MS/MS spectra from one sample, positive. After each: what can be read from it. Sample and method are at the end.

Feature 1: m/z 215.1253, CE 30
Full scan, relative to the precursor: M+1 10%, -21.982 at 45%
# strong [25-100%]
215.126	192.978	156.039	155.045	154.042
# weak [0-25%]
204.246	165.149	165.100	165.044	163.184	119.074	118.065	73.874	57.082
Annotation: Low-mass fragments fit 118.065 C8H8N+. No formula scored well. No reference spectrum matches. tR 2.4 min.

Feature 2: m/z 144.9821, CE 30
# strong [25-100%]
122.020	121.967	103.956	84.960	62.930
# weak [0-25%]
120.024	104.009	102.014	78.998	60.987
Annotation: Reads as inorganic or metal-containing ion. The spectrum may be mixed. tR 4.3 min.

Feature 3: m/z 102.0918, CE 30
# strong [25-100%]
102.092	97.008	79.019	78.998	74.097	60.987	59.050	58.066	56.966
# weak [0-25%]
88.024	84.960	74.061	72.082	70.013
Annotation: Ion formula probably C5H12NO+. A better scan would help confirm this. The spectrum may be mixed. tR 1.0 min.

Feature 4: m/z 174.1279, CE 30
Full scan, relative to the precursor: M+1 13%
# strong [25-100%]
174.128 [C12H16N+ (precursor)]	132.081 [C9H10N+ (C3H6 lost)]
# weak [0-25%]
165.041	159.105 [C11H13N+•]	158.096 [C11H12N+ (CH4 lost)]	157.101	145.089 [C10H11N+•]	144.081 [C10H10N+ (C2H6 lost)]	132.958	131.073	130.065	118.066 [C8H8N+ (C4H8 lost)]	117.058	111.985	106.066 [C7H8N+ (C5H8 lost)]	91.055	72.938	70.959
Annotation: [M+H]+ of C12H15N, probably 2,2,4-Trimethyl-1,2-dihydroquinoline, CC1=CC(C)(C)Nc2ccccc21. tR 0.3 min.
Candidates for C12H15N [M+H]+, with the chance of each: 2,2,4-Trimethyl-1,2-dihydroquinoline, CC1=CC(C)(C)Nc2ccccc21 0.86; not listed 0.14

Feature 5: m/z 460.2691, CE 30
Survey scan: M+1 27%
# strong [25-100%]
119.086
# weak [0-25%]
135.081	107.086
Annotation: Formula candidates: C26H38NO6+ (score 0.82, explains 72%). Under C26H38NO6+: peaks explained: 135.081 C9H11O+, 119.086 C9H11+, 107.086 C8H11+. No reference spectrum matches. tR 6.7 min.

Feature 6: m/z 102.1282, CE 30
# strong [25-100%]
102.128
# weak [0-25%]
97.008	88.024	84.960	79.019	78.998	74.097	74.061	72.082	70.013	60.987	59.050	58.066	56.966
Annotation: Ion C6H16N+, likely [M+H]+ of C6H15N; structure open. The spectrum may be mixed. tR 1.6 min.

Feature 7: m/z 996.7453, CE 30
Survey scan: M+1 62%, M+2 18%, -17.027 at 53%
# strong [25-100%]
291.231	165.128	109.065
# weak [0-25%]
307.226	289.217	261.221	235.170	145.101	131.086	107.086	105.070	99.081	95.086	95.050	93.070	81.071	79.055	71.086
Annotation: Low-mass fragments fit 145.101 C11H13+, 131.086 C10H11+, 109.065 C7H9O+, 107.086 C8H11+, 105.070 C8H9+, 99.081 C6H11O+, 95.086 C7H11+, 95.050 C6H7O+, 93.070 C7H9+, 81.071 C6H9+, 79.055 C6H7+, 71.086 C5H11+. No formula scored well. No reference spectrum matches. tR 13.9 min.

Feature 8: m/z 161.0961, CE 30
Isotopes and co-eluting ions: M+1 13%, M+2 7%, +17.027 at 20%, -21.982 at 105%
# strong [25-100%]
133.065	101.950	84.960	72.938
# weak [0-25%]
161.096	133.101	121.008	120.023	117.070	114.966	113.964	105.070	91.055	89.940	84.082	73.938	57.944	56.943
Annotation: Ion formula probably C11H13O+. The call may need more than this one scan. Some main peaks are unassigned, so the spectrum may be mixed. tR 0.7 min.

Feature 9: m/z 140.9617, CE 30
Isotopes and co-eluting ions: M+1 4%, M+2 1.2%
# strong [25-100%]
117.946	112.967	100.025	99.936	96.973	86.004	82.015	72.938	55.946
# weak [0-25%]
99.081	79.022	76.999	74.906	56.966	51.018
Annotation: Reads as inorganic or metal-containing ion. tR 8.3 min.

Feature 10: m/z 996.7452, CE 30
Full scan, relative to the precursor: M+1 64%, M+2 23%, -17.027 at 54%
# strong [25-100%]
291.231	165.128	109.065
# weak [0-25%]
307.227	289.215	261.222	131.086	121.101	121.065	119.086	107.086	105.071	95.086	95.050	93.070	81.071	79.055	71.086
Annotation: Low-mass fragments fit 131.086 C10H11+, 121.101 C9H13+, 119.086 C9H11+, 107.086 C8H11+, 105.071 C8H9+, 95.086 C7H11+, 95.050 C6H7O+, 93.070 C7H9+, 81.071 C6H9+, 79.055 C6H7+, 71.086 C5H11+. No formula scored well. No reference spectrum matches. tR 11.4 min.

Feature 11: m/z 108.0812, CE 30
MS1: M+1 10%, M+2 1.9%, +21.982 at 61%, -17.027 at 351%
# strong [25-100%]
108.081 [C7H10N+ (precursor)]
# weak [0-25%]
93.058 [C6H7N+•]	67.055 [C5H7+ (C2H3N lost)]
Annotation: Ion C7H10N+, likely [M+H]+ of C7H9N; structure open. tR 8.6 min.
Candidates for C7H9N [M+H]+, with the chance of each: 3-ethylpyridine, CCc1cccnc1 0.37; N-Methylaniline, CNc1ccccc1 0.06; 4-Methylaniline, Cc1ccc(N)cc1 0.05; not listed 0.52

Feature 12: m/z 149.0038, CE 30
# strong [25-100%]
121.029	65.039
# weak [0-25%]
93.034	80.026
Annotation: No formula scored well. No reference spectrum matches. The spectrum may be mixed. tR 8.8 min.

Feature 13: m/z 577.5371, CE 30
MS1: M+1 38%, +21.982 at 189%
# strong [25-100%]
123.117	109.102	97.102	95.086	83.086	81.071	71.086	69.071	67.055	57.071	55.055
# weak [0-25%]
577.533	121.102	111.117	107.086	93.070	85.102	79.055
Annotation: Low-mass fragments fit 123.117 C9H15+, 121.102 C9H13+, 111.117 C8H15+, 109.102 C8H13+, 107.086 C8H11+, 97.102 C7H13+, 95.086 C7H11+, 93.070 C7H9+, 85.102 C6H13+, 83.086 C6H11+, 81.071 C6H9+, 79.055 C6H7+, 71.086 C5H11+, 69.071 C5H9+, 67.055 C5H7+, 57.071 C4H9+, 55.055 C4H7+. Formula candidates: C41H69O+ (score 0.49, explains 93%). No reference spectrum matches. tR 14.0 min.

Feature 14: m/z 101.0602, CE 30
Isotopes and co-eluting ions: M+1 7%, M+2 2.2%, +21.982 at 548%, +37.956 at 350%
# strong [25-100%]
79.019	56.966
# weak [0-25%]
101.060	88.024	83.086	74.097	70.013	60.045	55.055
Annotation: Ion C5H9O2+, likely [M+H]+ of C5H8O2; structure open. Some main peaks are unassigned, so the spectrum may be mixed. tR 8.4 min.

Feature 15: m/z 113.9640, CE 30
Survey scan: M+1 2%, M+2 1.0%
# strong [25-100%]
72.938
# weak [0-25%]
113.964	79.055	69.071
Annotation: No formula scored well. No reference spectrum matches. tR 1.1 min.

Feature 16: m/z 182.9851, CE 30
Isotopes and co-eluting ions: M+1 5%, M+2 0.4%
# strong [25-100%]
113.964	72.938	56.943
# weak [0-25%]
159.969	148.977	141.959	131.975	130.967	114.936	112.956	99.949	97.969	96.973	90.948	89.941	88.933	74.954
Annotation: Reads as inorganic or metal-containing ion. tR 1.0 min.

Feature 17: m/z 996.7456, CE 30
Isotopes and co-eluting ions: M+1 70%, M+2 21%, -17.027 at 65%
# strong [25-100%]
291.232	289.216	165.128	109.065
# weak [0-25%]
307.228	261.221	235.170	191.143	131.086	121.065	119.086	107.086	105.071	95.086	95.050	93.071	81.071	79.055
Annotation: Low-mass fragments fit 131.086 C10H11+, 119.086 C9H11+, 109.065 C7H9O+, 107.086 C8H11+, 105.071 C8H9+, 95.086 C7H11+, 95.050 C6H7O+, 93.071 C7H9+, 81.071 C6H9+, 79.055 C6H7+. No formula scored well. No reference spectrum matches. tR 12.9 min.

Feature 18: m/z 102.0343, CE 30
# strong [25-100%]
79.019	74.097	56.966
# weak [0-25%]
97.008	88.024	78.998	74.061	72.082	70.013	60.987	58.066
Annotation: No formula scored well. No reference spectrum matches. The spectrum may be mixed. tR 3.0 min.

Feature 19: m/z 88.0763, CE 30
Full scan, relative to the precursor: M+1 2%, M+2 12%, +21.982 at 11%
# strong [25-100%]
88.076 [C4H10NO+ (precursor)]	72.045 [C3H6NO+ (CH4 lost)]
# weak [0-25%]
70.066	60.082 [C3H10N+ (CO lost)]
Annotation: Ion C4H10NO+, likely [M+H]+ of C4H9NO; structure open. tR 13.3 min.
Candidates for C4H9NO [M+H]+, with the chance of each: Dimethylacetamide, CC(=O)N(C)C 0.18; Butyramide, CCCC(N)=O 0.14; Isobutyramide, CC(C)C(N)=O 0.11; 3-aminobut-3-en-1-ol, C=C(N)CCO 0.04; 3-iminobutan-1-ol, CC(=N)CCO 0.04; not listed 0.49

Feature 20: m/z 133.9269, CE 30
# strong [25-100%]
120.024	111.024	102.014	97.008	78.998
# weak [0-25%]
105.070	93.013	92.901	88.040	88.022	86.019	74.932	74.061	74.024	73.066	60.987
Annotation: No formula scored well. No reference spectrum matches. The spectrum may be mixed. tR 1.0 min.

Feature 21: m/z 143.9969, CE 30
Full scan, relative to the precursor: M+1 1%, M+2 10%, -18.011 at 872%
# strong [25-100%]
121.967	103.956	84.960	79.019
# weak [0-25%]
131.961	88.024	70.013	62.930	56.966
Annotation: Reads as inorganic or metal-containing ion. tR 8.5 min.

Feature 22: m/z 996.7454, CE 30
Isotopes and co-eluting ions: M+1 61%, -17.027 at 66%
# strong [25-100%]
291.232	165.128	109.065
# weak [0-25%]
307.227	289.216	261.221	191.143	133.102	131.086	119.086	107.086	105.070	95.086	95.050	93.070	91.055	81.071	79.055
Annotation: Low-mass fragments fit 133.102 C10H13+, 131.086 C10H11+, 119.086 C9H11+, 109.065 C7H9O+, 107.086 C8H11+, 105.070 C8H9+, 95.086 C7H11+, 95.050 C6H7O+, 93.070 C7H9+, 91.055 C7H7+, 81.071 C6H9+, 79.055 C6H7+. No formula scored well. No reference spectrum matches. tR 12.4 min.

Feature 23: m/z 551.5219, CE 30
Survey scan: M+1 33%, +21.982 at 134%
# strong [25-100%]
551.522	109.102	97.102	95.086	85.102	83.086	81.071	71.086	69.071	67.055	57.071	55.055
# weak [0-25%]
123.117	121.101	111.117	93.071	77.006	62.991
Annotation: Low-mass fragments fit 123.117 C9H15+, 121.101 C9H13+, 111.117 C8H15+, 109.102 C8H13+, 97.102 C7H13+, 95.086 C7H11+, 93.071 C7H9+, 85.102 C6H13+, 83.086 C6H11+, 81.071 C6H9+, 71.086 C5H11+, 69.071 C5H9+, 67.055 C5H7+, 57.071 C4H9+, 55.055 C4H7+. Formula candidates: C36H71OS+ (score 0.23, explains 98%). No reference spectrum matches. tR 11.9 min.

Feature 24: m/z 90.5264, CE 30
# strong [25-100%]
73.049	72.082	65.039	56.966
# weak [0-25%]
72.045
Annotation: No formula scored well. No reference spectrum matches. tR 9.0 min.

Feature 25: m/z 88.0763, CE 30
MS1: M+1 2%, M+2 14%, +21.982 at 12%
# strong [25-100%]
88.076 [C4H10NO+ (precursor)]	72.045 [C3H6NO+ (CH4 lost)]
# weak [0-25%]
70.066 [C4H8N+ (H2O lost)]	60.082 [C3H10N+ (CO lost)]
Annotation: Ion C4H10NO+, likely [M+H]+ of C4H9NO; structure open. tR 12.0 min.
Candidates for C4H9NO [M+H]+, with the chance of each: Dimethylacetamide, CC(=O)N(C)C 0.18; Butyramide, CCCC(N)=O 0.14; Isobutyramide, CC(C)C(N)=O 0.11; 3-aminobut-3-en-1-ol, C=C(N)CCO 0.04; 3-iminobutan-1-ol, CC(=N)CCO 0.04; not listed 0.49

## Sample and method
Organism or sample type: Homo sapiens
MS platform: Thermo Q Exactive Orbitrap
Sample metadata: material: cultured cells; time: 24 h; method: positive mode, reversed phase; strain: 5637 bladder cancer cell line; treatment: Hypoxia plus glucose restriction; chromatography: Reversed phase; Acquity UPLC HSS T3 (150 x 2.1mm,1.8um)
Dataset: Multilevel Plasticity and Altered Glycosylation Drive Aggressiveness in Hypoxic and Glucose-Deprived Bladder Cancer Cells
